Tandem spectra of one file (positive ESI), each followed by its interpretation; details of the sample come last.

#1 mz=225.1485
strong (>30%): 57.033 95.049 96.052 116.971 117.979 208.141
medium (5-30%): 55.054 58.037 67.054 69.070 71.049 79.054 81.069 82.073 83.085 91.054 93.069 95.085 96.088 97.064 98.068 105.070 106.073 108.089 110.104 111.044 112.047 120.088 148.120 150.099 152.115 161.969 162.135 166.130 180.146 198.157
C13H21O3+; most likely C13H20O3 as [M+H]+. No structure assigned. Some main peaks are unassigned, so the spectrum may be mixed. tR 8.4 min.

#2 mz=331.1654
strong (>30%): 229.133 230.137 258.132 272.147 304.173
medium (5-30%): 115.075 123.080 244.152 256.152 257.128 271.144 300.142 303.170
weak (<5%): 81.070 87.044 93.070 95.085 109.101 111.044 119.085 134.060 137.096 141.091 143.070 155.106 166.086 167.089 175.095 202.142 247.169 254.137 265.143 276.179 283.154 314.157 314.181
Composition C18H23N2O4+; not identified further. A better scan would help confirm this. Some main peaks are unassigned, so the spectrum may be mixed. tR 8.3 min.

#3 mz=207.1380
strong (>30%): 93.070 [C7H9+] 107.085 [C8H11+] 121.101 [C9H13+ (loss of C4H6O2)] 135.080 [C9H11O+ (loss of C4H8O)] 149.096 [C10H13O+ (loss of C3H6O)] 163.112 [C11H15O+ (loss of C2H4O)] 165.070 166.077 179.085 181.101
medium (5-30%): 55.018 [C3H3O+] 55.054 [C4H7+] 67.054 [C5H7+] 69.070 [C5H9+] 79.054 [C6H7+] 81.070 [C6H9+] 83.049 [C5H7O+] 91.054 [C7H7+] 95.049 [C6H7O+] 95.085 [C7H11+] 97.064 [C6H9O+] 105.070 [C8H9+] 109.065 [C7H9O+ (loss of C6H10O)] 109.101 [C8H13+ (loss of C5H6O2)] 111.044 [C6H7O2+ (loss of C7H12)] 119.085 [C9H11+ (loss of C4H8O2)] 121.064 [C8H9O+ (loss of C5H10O)] 125.059 [C7H9O2+ (loss of C6H10)] 131.085 [C10H11+ (loss of C3H8O2)] 135.117 [C10H15+ (loss of C3H4O2)] 137.096 [C9H13O+ (loss of C4H6O)] 145.101 [C11H13+ (loss of C2H6O2)] 149.132 [C11H17+ (loss of C2H2O2)] 191.106 [C12H15O2+ (loss of CH4)] 191.143 194.109
Composition C13H19O2+; not identified further. Confidence 0.99. tR 8.4 min.

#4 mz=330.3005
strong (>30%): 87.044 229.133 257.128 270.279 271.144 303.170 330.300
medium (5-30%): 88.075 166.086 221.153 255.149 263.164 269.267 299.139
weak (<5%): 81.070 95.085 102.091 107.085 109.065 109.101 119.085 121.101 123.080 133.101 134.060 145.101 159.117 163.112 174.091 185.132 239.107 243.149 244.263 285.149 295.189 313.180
Ion formula probably C19H40NO3+. A better scan would help confirm this. Some main peaks are unassigned, so the spectrum may be mixed. tR 8.3 min.

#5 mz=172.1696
strong (>30%): 116.107 [C6H14NO+ from *N(CCCC)C(C)=O] 172.170 [C10H22NO+ precursor]
medium (5-30%): 57.070 [C4H9+ from *CCCC] 60.044 [C2H6NO+] 130.159 [C8H20N+ (loss of C2H2O)]
weak (<5%): 55.054 67.054 71.929 74.096 [C4H12N+ (loss of C6H10O)] 107.950 109.101 [C8H13+ (loss of C2H9NO)] 125.961 129.065 129.070 144.089 148.977 157.097
[M+H]+ of C10H21NO, probably N,N-Dibutylacetamide, CCCCN(CCCC)C(C)=O. Confidence 0.70. tR 8.2 min.
Candidates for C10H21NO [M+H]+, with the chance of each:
  N,N-Dibutylacetamide, CCCCN(CCCC)C(C)=O, p=0.70
  something else, p=0.30

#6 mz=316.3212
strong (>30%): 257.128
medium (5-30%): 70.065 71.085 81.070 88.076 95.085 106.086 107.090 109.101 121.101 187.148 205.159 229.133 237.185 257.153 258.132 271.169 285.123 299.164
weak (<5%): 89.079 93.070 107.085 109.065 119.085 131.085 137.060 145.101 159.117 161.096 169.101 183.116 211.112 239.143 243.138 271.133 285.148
Ion formula probably C19H42NO2+. A better scan would help confirm this. Some main peaks are unassigned, so the spectrum may be mixed. tR 8.5 min.

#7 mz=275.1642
strong (>30%): 198.157 226.152 275.164 [C17H23O3+ precursor]
medium (5-30%): 67.054 [C5H7+] 81.070 [C6H9+] 91.054 [C7H7+] 93.070 [C7H9+] 95.085 [C7H11+] 105.070 [C8H9+] 107.085 [C8H11+] 119.085 [C9H11+] 121.101 [C9H13+] 131.085 [C10H11+] 133.101 [C10H13+] 135.080 [C9H11O+] 145.101 [C11H13+] 147.117 [C11H15+] 149.059 [C9H9O2+] 149.096 [C10H13O+] 157.101 [C12H13+] 159.117 [C12H15+] 163.075 [C10H11O2+] 169.101 [C13H13+] 173.096 [C12H13O+] 173.132 [C13H17+] 183.117 [C14H15+ (loss of C3H8O3)] 187.112 [C13H15O+ (loss of C4H8O2)] 201.091 [C13H13O2+ (loss of C4H10O)] 201.127 [C14H17O+ (loss of C3H6O2)] 215.107 [C14H15O2+ (loss of C3H8O)] 215.143 [C15H19O+ (loss of C2H4O2)] 225.148 [C13H21O3+ (loss of C4H2)] 229.122 [C15H17O2+ (loss of C2H6O)] 229.158 [C16H21O+ (loss of CH2O2)] 257.117 257.153 [C17H21O2+ (loss of H2O)]
Composition C17H23O3+; not identified further. Confidence 1.00. tR 8.2 min.

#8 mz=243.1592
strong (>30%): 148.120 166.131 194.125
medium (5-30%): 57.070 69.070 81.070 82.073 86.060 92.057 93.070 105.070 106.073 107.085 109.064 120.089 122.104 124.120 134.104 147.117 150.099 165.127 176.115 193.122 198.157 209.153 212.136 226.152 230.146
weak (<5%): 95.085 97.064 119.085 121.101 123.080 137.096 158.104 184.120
Ion formula probably C13H23O4+. This ion alone may not settle the call. Some main peaks are unassigned, so the spectrum may be mixed. tR 8.2 min.

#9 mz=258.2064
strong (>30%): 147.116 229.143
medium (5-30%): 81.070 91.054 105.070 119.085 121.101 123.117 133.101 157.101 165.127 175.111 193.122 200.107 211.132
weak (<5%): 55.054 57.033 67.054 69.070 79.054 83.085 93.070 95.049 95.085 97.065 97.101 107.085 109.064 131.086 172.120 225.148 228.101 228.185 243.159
Composition C14H28NO3+; not identified further. A better scan would help confirm this. Some main peaks are unassigned, so the spectrum may be mixed. tR 8.6 min.

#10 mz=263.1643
strong (>30%): 193.049 203.106 [C13H15O2+ (loss of C3H8O)] 245.153 [C16H21O2+ (loss of H2O)] 263.164 [C16H23O3+ precursor]
medium (5-30%): 69.070 [C5H9+] 81.070 [C6H9+] 93.070 [C7H9+] 95.049 [C6H7O+] 95.085 [C7H11+] 105.070 [C8H9+] 107.085 [C8H11+] 119.085 [C9H11+] 121.065 [C8H9O+] 121.101 [C9H13+] 123.080 [C8H11O+] 133.101 [C10H13+] 135.080 [C9H11O+] 143.085 [C11H11+] 145.101 [C11H13+] 147.080 [C10H11O+] 147.117 [C11H15+] 149.096 [C10H13O+] 157.101 [C12H13+] 159.117 [C12H15+] 161.096 [C11H13O+] 175.075 [C11H11O2+ (loss of C5H12O)] 175.111 [C12H15O+ (loss of C4H8O2)] 185.096 [C13H13O+ (loss of C3H10O2)] 185.132 [C14H17+ (loss of C2H6O3)] 189.091 [C12H13O2+ (loss of C4H10O)] 189.127 [C13H17O+ (loss of C3H6O2)] 203.143 [C14H19O+ (loss of C2H4O2)] 217.122 [C14H17O2+ (loss of C2H6O)] 217.158 [C15H21O+ (loss of CH2O2)] 221.153 [C14H21O2+ (loss of C2H2O)] 245.117
Composition C16H23O3+; not identified further. Confidence 1.00. tR 8.3 min.

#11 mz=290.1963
strong (>30%): 81.070 [C6H9+] 93.070 [C7H9+] 95.085 [C7H11+] 107.085 [C8H11+] 109.064 [C7H9O+] 109.101 [C8H13+] 111.044 [C6H7O2+] 119.085 [C9H11+] 121.101 [C9H13+] 123.080 [C8H11O+] 131.085 [C10H11+] 133.101 [C10H13+] 135.080 [C9H11O+] 135.117 [C10H15+] 137.096 [C9H13O+] 145.101 [C11H13+] 147.080 [C10H11O+] 149.096 [C10H13O+] 157.101 [C12H13+] 161.096 [C11H13O+] 164.115 171.116 [C13H15+] 182.125 189.127 [C13H17O+] 192.110 210.120 213.127 228.131 231.101 231.138 242.147 245.153 273.148 273.185
medium (5-30%): 163.112 [C11H15O+] 185.132
Composition C14H28NO5+; not identified further. This ion alone may not settle the call. Confidence 0.96. tR 8.8 min.

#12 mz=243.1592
strong (>30%): 81.070 [C6H9+] 147.117 [C11H15+ (loss of C2H8O4)] 165.127 [C11H17O+ (loss of C2H6O3)] 175.111 [C12H15O+ (loss of CH8O3)] 229.143 [C12H21O4+ (loss of CH2)]
medium (5-30%): 67.054 [C5H7+] 69.070 [C5H9+] 91.054 [C7H7+] 93.070 [C7H9+] 95.085 [C7H11+] 97.065 [C6H9O+] 105.070 [C8H9+] 107.085 [C8H11+] 109.065 [C7H9O+] 119.085 [C9H11+] 121.101 [C9H13+] 123.117 [C9H15+] 129.070 [C10H9+] 133.101 [C10H13+] 157.101 [C12H13+ (loss of CH10O4)] 193.122 [C12H17O2+ (loss of CH6O2)]
weak (<5%): 55.018 55.054 79.054 83.049 [C5H7O+] 83.085 85.065 95.049 99.080 113.059 123.080 131.085 [C10H11+] 149.096 [C10H13O+ (loss of C3H10O3)] 183.117 183.138 211.133
A weak lead: FA 12:2;O2 methyl ester, C13H22O4, [M+H]+. Confidence 0.55. tR 8.6 min.

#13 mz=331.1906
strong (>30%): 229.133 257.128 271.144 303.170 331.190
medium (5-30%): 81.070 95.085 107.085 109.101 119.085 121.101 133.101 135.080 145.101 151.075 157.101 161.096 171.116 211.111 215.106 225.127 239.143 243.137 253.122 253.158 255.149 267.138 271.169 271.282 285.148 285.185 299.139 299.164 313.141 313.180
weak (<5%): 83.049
Ion formula probably C20H27O4+. Some main peaks are unassigned, so the spectrum may be mixed. tR 8.3 min.

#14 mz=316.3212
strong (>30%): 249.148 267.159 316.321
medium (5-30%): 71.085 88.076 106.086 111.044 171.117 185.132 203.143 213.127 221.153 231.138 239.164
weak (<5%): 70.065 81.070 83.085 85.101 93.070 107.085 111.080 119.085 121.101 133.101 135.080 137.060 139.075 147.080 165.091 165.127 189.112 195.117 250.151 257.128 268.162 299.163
Composition C19H42NO2+; not identified further. tR 8.5 min.

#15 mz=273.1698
strong (>30%): 58.065 104.070 111.044 [C6H7O2+] 121.101 [C9H13+] 125.060 [C7H9O2+] 135.117 [C10H15+] 145.101 [C11H13+] 163.111 [C11H15O+] 195.138 [C12H19O2+ (loss of C2H6O3)]
medium (5-30%): 57.070 [C4H9+] 59.068 67.054 [C5H7+] 71.085 [C5H11+] 79.054 [C6H7+] 81.070 [C6H9+] 85.065 [C5H9O+] 91.054 [C7H7+] 93.070 [C7H9+] 105.074 107.085 [C8H11+] 119.085 [C9H11+] 131.085 [C10H11+] 143.085 [C11H11+] 157.101 [C12H13+] 171.117 [C13H15+] 173.096 [C12H13O+] 185.096 [C13H13O+ (loss of CH12O4)] 185.132 191.106 [C12H15O2+ (loss of C2H10O3)] 199.111 209.117 [C12H17O3+ (loss of C2H8O2)] 213.091 213.127 227.143 231.138 255.137
C14H25O5+; most likely C14H24O5 as [M+H]+. No structure assigned. Confidence 0.89. tR 8.3 min.

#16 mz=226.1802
strong (>30%): 55.054 [C4H7+] 67.054 [C5H7+] 69.070 [C5H9+] 81.070 [C6H9+] 82.073 83.085 [C6H11+] 84.089 95.085 [C7H11+] 96.089 97.101 [C7H13+] 164.151 181.178
medium (5-30%): 55.018 [C3H3O+] 56.057 57.070 [C4H9+] 58.073 70.073 71.085 [C5H11+] 79.054 [C6H7+] 93.070 [C7H9+] 94.073 97.064 [C6H9O+] 98.068 98.104 100.075 [C5H10NO+] 107.085 [C8H11+] 108.089 111.080 [C7H11O+] 121.101 [C9H13+] 122.104 125.096 [C8H13O+] 125.115 163.148 [C12H19+ (loss of CH5NO2)] 174.136 182.162 199.188
Ion formula probably C13H24NO2+. Confidence 0.60. tR 8.6 min.

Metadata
Mass spectrometer: Orbitrap Fusion Lumos
Method: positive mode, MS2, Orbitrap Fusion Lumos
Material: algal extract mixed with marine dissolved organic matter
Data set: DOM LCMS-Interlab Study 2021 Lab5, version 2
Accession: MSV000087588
